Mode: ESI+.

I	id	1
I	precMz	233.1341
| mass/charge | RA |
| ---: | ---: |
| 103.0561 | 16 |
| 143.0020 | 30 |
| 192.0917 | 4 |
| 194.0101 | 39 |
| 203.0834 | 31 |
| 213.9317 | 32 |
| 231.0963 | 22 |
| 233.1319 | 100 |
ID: Ion formula C18H17+; adduct and structure open. This scan alone may not settle the call. Elutes at 245 s.

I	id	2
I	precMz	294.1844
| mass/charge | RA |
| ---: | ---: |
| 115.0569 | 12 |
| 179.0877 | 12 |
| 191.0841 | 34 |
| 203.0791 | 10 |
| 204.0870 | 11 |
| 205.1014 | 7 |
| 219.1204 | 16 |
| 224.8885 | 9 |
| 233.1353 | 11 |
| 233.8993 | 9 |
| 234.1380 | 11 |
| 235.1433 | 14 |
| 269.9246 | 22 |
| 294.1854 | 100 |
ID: Tentative composition C20H24NO+. This scan alone may not settle the call. Elutes at 249 s.

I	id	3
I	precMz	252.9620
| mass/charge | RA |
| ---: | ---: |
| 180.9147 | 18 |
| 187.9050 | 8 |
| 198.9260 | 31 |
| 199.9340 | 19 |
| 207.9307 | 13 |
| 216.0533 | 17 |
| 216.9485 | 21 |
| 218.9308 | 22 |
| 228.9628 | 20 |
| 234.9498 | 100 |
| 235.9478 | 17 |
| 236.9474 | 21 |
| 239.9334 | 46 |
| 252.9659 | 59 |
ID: Likely inorganic or metal-containing ion. This scan alone may not settle the call. (p = 0.78). Elutes at 251 s.

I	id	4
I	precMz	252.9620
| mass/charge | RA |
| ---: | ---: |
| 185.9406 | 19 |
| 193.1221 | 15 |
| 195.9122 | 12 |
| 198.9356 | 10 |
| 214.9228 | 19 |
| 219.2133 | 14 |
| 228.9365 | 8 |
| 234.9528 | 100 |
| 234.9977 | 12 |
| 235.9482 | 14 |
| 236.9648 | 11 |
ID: Likely inorganic or metal-containing ion. This scan alone may not settle the call. (p = 0.76). Elutes at 257 s.

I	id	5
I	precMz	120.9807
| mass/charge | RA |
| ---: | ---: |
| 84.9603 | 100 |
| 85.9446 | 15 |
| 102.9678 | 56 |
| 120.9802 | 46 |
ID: Likely inorganic or metal-containing ion. This scan alone may not settle the call. (p = 0.78). Elutes at 261 s.

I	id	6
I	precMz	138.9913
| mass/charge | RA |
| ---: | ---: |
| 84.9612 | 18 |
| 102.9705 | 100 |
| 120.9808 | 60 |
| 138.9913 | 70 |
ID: Reads as calcium adduct ion (CaCH7O5+). (p = 0.79). Elutes at 263 s.

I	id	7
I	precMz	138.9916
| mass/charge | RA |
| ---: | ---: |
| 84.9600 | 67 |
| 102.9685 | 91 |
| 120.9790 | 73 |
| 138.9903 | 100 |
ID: Reads as calcium adduct ion (CaCH7O5+). (p = 0.79). Elutes at 267 s.

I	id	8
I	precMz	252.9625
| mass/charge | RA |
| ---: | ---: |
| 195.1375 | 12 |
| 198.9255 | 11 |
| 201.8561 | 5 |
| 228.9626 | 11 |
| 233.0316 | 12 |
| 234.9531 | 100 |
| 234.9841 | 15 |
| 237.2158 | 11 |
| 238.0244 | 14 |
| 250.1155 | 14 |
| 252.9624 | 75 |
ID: Likely inorganic or metal-containing ion. This scan alone may not settle the call. (p = 0.75). Elutes at 268 s.

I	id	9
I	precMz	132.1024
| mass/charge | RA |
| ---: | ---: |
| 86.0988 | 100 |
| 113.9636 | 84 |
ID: Ion formula C6H14NO2+; adduct and structure open. This scan alone may not settle the call. Elutes at 299 s.

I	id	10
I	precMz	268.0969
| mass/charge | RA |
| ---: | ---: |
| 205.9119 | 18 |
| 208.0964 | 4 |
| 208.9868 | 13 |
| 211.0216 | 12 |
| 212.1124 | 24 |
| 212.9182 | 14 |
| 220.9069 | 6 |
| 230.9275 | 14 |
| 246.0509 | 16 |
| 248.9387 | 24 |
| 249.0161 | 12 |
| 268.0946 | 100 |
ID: Ion formula C16H14NO3+; adduct and structure open. This scan alone may not settle the call. Some main peaks are unassigned, so the spectrum may be mixed. Elutes at 302 s.

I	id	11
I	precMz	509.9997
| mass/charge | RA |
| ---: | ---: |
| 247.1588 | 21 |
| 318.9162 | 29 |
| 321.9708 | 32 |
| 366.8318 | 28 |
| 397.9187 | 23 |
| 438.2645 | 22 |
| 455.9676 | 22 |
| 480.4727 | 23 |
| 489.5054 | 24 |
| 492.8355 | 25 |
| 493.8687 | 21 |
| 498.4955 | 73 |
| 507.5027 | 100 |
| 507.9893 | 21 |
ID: Precursor loses 3 H2O to 455.9676. Elutes at 306 s.

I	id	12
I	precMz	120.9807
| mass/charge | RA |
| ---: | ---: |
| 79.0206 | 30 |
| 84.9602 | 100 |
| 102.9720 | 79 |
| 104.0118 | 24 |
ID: Likely inorganic or metal-containing ion. This scan alone may not settle the call. (p = 0.77). Elutes at 308 s.

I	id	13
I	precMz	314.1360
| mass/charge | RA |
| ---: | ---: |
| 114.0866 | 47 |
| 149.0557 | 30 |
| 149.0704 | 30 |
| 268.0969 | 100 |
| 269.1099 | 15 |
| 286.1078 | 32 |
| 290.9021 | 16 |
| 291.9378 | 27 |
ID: Tentatively Coumarin 314, CCOC(=O)c1cc2cc3c4c(c2oc1=O)CCCN4CCC3 (C18H19NO4, [M+H]+). Elutes at 308 s.

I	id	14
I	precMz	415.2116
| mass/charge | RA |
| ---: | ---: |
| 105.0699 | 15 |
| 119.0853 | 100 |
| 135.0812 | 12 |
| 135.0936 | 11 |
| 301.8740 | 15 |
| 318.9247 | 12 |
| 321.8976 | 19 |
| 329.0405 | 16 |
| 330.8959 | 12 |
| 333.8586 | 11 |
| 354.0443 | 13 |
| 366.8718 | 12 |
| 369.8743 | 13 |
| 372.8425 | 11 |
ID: Tentative composition C24H31O6+. Elutes at 313 s.

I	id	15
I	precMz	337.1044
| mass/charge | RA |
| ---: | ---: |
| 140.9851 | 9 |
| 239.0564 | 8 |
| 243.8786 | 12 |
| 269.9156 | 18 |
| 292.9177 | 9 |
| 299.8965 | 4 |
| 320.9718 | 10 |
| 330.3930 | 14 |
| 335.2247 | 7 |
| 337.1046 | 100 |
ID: Tentative composition C18H18NaO5+. Another ion of the same compound would help confirm this. Elutes at 313 s.

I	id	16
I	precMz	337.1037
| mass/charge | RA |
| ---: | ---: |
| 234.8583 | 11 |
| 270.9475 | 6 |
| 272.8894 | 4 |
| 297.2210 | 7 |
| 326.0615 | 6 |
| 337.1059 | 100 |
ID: Tentative composition C18H18NaO5+. Another ion of the same compound would help confirm this. Elutes at 314 s.

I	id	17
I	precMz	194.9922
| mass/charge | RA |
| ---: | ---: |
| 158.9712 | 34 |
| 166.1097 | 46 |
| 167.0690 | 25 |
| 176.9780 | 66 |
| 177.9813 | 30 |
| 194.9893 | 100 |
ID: Likely inorganic or metal-containing ion. This scan alone may not settle the call. (p = 0.77). Elutes at 319 s.

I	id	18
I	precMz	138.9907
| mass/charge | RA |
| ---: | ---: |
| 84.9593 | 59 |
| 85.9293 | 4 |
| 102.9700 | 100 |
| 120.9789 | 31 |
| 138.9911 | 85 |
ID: Reads as calcium adduct ion (CaCH7O5+). (p = 0.79). Elutes at 341 s.

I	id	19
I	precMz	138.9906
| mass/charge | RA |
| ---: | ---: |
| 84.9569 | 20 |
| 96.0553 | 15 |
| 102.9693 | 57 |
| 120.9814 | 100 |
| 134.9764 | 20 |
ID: Reads as calcium adduct ion (CaCH7O5+). This scan alone may not settle the call. (p = 0.77). Elutes at 344 s.

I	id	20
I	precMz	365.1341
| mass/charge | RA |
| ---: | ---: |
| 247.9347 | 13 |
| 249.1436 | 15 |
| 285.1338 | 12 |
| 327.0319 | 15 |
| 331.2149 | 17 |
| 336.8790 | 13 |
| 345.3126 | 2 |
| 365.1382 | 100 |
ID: Tentative composition C20H22NaO5+. Another ion of the same compound would help confirm this. Elutes at 367 s.

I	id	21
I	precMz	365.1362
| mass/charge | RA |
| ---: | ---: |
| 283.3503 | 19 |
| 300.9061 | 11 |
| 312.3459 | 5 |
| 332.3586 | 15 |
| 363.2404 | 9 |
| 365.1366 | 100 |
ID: Ion formula C20H22NaO5+; adduct and structure open. Another ion of the same compound would help confirm this. Elutes at 368 s.

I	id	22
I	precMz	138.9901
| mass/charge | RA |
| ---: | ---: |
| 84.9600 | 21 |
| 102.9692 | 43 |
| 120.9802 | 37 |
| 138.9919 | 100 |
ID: Reads as calcium adduct ion (CaCH7O5+). This scan alone may not settle the call. (p = 0.82). Elutes at 374 s.

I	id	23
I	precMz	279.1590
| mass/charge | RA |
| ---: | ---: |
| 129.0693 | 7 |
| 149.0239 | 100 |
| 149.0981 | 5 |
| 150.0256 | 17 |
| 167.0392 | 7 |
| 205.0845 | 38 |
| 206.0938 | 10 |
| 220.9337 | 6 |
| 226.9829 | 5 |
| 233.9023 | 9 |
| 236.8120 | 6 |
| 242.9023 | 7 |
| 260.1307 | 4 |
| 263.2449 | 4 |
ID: Ion C16H23O4+, likely [M+H]+ of C16H22O4; structure open. Likely class: Benzene and substituted derivatives. This scan alone may not settle the call. (p = 0.83). Elutes at 378 s.
Assigned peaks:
  m/z 205.0845 C12H13O3+ (C4H10O lost)
  m/z 149.0981 C10H13O+
  m/z 149.0239 C8H5O3+
  m/z 129.0693 C10H9+
Candidates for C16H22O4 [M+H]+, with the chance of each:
  0.08 Dibutyl phthalate, CCCCOC(=O)c1ccccc1C(=O)OCCCC
  0.07 di-sec-butyl phthalate, CCC(C)OC(=O)c1ccccc1C(=O)OC(C)CC
  0.04 Diisobutyl phthalate, CC(C)COC(=O)c1ccccc1C(=O)OCC(C)C
  0.81 other

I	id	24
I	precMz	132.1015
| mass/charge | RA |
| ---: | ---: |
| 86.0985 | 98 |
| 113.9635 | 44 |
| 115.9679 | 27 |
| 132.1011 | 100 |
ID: Ion formula C6H14NO2+; adduct and structure open. Elutes at 383 s.

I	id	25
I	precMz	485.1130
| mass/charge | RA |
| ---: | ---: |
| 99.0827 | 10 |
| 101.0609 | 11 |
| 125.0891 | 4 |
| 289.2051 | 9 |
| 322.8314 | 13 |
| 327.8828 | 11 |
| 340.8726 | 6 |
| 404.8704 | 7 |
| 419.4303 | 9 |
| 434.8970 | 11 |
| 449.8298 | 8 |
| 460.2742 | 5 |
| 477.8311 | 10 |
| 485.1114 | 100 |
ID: Tentative composition C23H21F3N2NaO3S+. Another ion of the same compound would help confirm this. Elutes at 422 s.

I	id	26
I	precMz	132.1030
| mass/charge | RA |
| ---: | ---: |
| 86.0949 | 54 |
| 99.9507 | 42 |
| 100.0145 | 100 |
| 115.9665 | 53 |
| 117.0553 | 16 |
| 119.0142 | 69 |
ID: Tentative composition C6H14NO2+. Some main peaks are unassigned, so the spectrum may be mixed. Elutes at 472 s.

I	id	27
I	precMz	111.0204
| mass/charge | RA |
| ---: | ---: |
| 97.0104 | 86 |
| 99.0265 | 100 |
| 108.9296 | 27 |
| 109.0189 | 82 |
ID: Tentative composition C2H8O3P+. Some main peaks are unassigned, so the spectrum may be mixed. Elutes at 473 s.

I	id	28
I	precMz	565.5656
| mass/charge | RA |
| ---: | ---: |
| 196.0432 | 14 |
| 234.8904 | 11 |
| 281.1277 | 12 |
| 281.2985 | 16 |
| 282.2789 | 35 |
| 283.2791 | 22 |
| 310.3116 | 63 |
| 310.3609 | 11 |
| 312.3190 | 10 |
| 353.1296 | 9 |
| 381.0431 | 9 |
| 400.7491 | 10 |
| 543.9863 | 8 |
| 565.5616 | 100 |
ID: Tentatively N-[2-(hexadecanoylamino)ethyl]octadecanamide, CCCCCCCCCCCCCCCCCC(=O)NCCNC(=O)CCCCCCCCCCCCCCC or a related isomer (C36H72N2O2, [M+H]+). This scan alone may not settle the call. (p = 0.69). Elutes at 509 s.
Assigned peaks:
  m/z 565.5616 C36H73N2O2+ (precursor)
  m/z 310.3116 C20H40NO+
  m/z 282.2789 C18H36NO+
  m/z 281.2985 C18H37N2+
Candidates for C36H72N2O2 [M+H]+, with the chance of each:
  0.69 N-[2-(hexadecanoylamino)ethyl]octadecanamide, CCCCCCCCCCCCCCCCCC(=O)NCCNC(=O)CCCCCCCCCCCCCCC
  0.31 other

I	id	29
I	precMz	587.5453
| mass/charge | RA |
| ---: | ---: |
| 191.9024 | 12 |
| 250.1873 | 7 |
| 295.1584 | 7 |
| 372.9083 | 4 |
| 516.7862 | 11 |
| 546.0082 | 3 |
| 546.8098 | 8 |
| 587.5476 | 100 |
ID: Ion formula C36H72N2NaO2+; adduct and structure open. Another ion of the same compound would help confirm this. Elutes at 510 s.

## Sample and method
Instrument: maXis
Run type: pooled QC
Method: C18 reverse phase, ESI positive, maXis
Project: Shiseido skin samples
